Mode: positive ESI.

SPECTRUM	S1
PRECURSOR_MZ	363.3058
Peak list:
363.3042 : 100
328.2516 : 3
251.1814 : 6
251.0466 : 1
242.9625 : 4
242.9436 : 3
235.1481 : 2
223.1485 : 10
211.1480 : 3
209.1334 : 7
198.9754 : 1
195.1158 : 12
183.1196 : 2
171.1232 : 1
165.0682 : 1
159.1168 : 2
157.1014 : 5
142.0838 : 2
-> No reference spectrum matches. No confident formula. Small ions: 159.1168 C12H15+, 157.1014 C12H13+. RT 559 s.

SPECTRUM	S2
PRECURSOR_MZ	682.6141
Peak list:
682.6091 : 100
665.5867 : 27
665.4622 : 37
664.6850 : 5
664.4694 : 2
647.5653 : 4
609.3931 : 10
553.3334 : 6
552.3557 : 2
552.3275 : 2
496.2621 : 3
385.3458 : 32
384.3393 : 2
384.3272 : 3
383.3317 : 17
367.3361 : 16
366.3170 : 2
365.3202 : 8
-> Ion formula probably C45H80NO3+. Class: Steroids and steroid derivatives. This scan alone may not settle the call. (p = 0.80). RT 559 s.

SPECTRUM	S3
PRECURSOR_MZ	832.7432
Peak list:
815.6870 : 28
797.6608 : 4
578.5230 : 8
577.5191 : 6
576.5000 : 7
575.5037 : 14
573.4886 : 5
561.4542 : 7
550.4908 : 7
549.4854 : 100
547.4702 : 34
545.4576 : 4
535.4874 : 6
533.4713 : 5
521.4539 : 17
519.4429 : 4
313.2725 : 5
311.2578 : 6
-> Fragments: 549.4854 C35H65O4+, 547.4702 C35H63O4+, 521.4539 C33H61O4+. Likely formula C52H94O6 ([M+NH4]+, ion C52H98NO6+). Class: Glycerolipids. (p = 0.85). RT 562 s.

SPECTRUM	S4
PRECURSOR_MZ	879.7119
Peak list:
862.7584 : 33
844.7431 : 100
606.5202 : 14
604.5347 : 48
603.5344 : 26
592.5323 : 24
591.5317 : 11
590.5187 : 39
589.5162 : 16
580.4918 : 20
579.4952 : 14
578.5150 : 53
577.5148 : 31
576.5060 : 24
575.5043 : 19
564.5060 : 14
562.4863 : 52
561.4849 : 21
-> Ion formula probably C55H95N2O6+. This ion alone may not settle the call. (p = 0.53). RT 563 s.

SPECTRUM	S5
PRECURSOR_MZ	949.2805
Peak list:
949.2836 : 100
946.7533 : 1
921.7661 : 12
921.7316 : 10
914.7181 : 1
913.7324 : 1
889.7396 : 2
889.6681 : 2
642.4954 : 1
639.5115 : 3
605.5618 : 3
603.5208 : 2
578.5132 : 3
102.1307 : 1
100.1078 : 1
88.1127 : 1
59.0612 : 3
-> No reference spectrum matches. No confident formula. Small ions: 88.1127 C5H14N+, 59.0612 C2H7N2+. RT 563 s.

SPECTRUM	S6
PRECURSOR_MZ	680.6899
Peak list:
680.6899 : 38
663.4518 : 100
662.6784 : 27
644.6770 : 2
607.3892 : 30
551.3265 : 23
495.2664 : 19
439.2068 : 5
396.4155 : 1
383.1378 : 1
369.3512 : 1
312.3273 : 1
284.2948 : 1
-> Composition C44H90NO3+; not identified further. Some main peaks are unassigned, so the spectrum may be mixed. RT 567 s.

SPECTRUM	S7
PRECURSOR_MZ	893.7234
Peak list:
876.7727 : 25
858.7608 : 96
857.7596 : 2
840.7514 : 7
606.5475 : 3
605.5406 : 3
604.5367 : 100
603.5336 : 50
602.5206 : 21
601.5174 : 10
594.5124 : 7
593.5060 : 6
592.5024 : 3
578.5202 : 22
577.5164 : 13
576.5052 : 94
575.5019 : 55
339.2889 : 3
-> Ion formula probably C55H98NaO7+. RT 568 s.

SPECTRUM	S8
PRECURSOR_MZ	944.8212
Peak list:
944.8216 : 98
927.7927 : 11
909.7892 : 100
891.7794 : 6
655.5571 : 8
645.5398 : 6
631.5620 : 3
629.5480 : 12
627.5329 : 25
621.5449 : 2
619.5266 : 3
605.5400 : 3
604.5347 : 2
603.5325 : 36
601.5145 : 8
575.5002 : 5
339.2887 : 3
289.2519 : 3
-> Fragments: 909.7892 C59H105O6+, 891.7794 C59H103O5+, 629.5480 C41H73O4+, 627.5329 C41H71O4+, 603.5325 C39H71O4+, 575.5002 C37H67O4+. Ion formula probably C59H110NO7+. RT 576 s.

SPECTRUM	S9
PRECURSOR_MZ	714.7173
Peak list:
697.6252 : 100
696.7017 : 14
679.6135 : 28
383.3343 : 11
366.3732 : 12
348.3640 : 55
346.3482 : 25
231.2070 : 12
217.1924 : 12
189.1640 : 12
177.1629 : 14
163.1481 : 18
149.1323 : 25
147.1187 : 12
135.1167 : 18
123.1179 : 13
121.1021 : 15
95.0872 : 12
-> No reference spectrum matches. No confident formula. Small ions: 163.1481 C12H19+, 149.1323 C11H17+, 135.1167 C10H15+. RT 577 s.

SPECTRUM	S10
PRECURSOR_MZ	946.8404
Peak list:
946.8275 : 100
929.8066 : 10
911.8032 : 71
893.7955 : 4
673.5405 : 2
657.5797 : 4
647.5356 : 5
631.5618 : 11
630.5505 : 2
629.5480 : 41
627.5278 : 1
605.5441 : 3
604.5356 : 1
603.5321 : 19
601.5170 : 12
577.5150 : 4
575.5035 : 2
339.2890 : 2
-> Ion formula probably C59H112NO7+. RT 583 s.

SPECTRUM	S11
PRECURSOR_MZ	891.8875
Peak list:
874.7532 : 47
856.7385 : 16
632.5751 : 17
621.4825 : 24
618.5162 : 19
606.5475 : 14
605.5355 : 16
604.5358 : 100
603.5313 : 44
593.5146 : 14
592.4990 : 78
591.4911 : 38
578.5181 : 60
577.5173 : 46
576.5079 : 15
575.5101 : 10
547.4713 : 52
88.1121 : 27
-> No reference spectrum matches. No confident formula. Small ions: 88.1121 C5H14N+. RT 591 s.

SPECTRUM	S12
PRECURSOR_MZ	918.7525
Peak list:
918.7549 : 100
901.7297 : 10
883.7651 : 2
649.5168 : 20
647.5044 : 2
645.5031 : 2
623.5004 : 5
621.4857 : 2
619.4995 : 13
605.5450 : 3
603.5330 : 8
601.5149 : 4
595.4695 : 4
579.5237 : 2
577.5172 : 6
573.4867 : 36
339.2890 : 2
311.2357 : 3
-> Likely formula C59H96O6 ([M+NH4]+, ion C59H100NO6+). Class: Glycerolipids. (p = 0.89). RT 599 s.

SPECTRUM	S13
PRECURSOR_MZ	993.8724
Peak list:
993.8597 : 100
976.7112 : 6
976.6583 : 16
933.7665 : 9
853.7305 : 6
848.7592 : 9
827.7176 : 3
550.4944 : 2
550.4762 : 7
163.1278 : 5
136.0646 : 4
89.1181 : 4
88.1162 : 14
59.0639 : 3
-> Ion formula probably C64H114NO6+. The selected precursor is its M+1 isotope peak. RT 619 s.

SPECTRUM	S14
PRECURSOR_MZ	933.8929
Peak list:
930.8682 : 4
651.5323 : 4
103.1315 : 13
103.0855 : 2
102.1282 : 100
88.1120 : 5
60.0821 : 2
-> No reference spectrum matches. No confident formula. Small ions: 102.1282 C6H16N+, 88.1120 C5H14N+. RT 622 s.

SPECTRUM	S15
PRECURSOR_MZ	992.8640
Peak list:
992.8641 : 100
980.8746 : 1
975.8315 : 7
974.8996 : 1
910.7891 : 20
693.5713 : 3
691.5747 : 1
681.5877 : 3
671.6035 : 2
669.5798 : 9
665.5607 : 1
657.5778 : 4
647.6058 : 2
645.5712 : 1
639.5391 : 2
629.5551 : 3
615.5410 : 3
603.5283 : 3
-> Ion formula probably C64H114NO6+. (p = 0.84). RT 647 s.

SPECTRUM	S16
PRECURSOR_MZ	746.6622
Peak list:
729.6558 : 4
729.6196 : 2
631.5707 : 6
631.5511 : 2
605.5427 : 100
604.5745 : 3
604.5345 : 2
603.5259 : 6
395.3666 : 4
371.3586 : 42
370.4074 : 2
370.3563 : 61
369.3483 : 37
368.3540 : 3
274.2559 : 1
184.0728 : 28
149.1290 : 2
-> Ion formula probably C51H86NO2+. The selected precursor is its M+2 isotope peak. RT 655 s.

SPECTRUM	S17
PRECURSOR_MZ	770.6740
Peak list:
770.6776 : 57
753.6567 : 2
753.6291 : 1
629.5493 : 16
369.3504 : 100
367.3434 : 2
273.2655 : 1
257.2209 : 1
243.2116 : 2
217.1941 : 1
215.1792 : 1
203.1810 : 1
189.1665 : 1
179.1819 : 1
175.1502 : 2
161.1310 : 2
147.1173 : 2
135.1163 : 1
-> A weak lead: CE 26:6, C53H84O2, [M+NH4]+. (p = 0.63). RT 657 s.

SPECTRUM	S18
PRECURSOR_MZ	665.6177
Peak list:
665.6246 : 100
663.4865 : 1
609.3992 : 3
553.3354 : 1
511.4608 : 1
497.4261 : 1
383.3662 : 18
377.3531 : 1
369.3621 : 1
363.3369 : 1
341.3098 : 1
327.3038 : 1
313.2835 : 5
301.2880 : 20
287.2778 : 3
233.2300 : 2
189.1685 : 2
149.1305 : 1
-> Likely SE 28:1/18:1, CCCCCCC=CCCCCCCCCCC(=O)OC1CCC2(C)C(=CCC3C2CCC2(C)C(C(C)CCC(C)C(C)C)CCC32)C1 or a close isomer (C46H80O2, [M+H]+). Class: Steroids and steroid derivatives. This scan alone may not settle the call. (p = 0.71). RT 664 s.
Chance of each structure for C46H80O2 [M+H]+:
  SE 28:1/18:1, CCCCCCC=CCCCCCCCCCC(=O)OC1CCC2(C)C(=CCC3C2CCC2(C)C(C(C)CCC(C)C(C)C)CCC32)C1: 32%
  not listed: 68%

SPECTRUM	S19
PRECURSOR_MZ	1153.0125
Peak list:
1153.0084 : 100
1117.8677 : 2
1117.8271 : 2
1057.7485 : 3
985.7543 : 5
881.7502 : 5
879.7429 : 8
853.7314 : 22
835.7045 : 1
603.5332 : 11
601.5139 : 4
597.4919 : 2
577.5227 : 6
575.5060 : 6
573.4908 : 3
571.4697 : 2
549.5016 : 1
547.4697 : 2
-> Ion formula probably C73H134NO8+. This scan alone may not settle the call. RT 668 s.

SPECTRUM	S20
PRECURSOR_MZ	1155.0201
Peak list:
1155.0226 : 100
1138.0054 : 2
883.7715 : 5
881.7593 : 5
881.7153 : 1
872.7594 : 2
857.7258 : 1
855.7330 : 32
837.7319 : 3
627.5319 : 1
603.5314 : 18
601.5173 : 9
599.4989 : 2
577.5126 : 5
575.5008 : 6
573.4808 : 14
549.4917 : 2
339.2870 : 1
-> Ion formula probably C73H136NO8+. RT 671 s.

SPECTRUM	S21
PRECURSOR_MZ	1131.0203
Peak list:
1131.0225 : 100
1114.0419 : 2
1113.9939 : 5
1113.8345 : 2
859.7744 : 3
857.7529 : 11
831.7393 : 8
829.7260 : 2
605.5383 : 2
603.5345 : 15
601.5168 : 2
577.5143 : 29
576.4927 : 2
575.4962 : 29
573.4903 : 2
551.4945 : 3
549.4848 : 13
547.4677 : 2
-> Likely formula C71H132O8 ([M+NH4]+, ion C71H136NO8+). RT 676 s.

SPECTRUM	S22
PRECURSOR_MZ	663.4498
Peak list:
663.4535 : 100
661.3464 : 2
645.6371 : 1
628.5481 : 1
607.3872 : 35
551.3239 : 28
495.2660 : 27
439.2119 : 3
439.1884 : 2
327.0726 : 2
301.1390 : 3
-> [M+H]+ of C42H63O4P; best candidate, uncertain: Tris(2,4-di-tert-butylphenyl)phosphate, CC(C)(C)c1ccc(OP(=O)(Oc2ccc(C(C)(C)C)cc2C(C)(C)C)Oc2ccc(C(C)(C)C)cc2C(C)(C)C)c(C(C)(C)C)c1. This scan alone may not settle the call. (p = 0.54). RT 687 s.
Chance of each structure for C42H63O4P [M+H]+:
  Tris(2,4-di-tert-butylphenyl)phosphate, CC(C)(C)c1ccc(OP(=O)(Oc2ccc(C(C)(C)C)cc2C(C)(C)C)Oc2ccc(C(C)(C)C)cc2C(C)(C)C)c(C(C)(C)C)c1: 54%
  tris(3,5-ditert-butylphenyl) phosphate, CC(C)(C)c1cc(OP(=O)(Oc2cc(C(C)(C)C)cc(C(C)(C)C)c2)Oc2cc(C(C)(C)C)cc(C(C)(C)C)c2)cc(C(C)(C)C)c1: 3%
  not listed: 43%

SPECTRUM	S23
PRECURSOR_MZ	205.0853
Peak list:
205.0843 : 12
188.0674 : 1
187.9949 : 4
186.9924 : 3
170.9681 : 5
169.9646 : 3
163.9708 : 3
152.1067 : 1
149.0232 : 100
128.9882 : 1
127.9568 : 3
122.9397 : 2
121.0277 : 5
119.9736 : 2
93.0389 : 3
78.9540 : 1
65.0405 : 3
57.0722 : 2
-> Main product ions: 149.0232 C8H5O3+, 121.0277 C7H5O2+. Likely Monobutyl phthalate, CCCCOC(=O)c1ccccc1C(=O)O or a close isomer (C12H14O4, [M+H-H2O]+). Class: Benzene and substituted derivatives. (p = 0.83). RT 689 s.
Chance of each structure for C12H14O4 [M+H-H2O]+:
  Monobutyl phthalate, CCCCOC(=O)c1ccccc1C(=O)O: 39%
  not listed: 61%

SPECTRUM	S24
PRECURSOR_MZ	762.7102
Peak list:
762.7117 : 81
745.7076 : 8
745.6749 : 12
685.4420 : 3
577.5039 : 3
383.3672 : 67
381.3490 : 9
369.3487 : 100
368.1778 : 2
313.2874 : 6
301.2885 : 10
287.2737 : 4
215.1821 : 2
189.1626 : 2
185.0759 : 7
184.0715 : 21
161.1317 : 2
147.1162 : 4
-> Composition C52H92NO2+; not identified further. RT 691 s.

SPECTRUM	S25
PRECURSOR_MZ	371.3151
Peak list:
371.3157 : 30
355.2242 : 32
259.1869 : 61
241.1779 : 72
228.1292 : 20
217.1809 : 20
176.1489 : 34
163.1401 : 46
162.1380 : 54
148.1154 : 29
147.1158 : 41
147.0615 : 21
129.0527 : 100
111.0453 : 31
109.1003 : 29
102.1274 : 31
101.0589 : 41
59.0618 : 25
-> Ion formula probably C22H43O4+. RT 702 s.

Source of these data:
Species: Homo sapiens
Sample metadata: method: positive mode QTOF; time: 24 hours; medium: delipidated serum DMEM; dose: 200 uM; material: cells; genotype: mock; treatment: BSA-oleic acid; strain: HuH-7_Lok
Title: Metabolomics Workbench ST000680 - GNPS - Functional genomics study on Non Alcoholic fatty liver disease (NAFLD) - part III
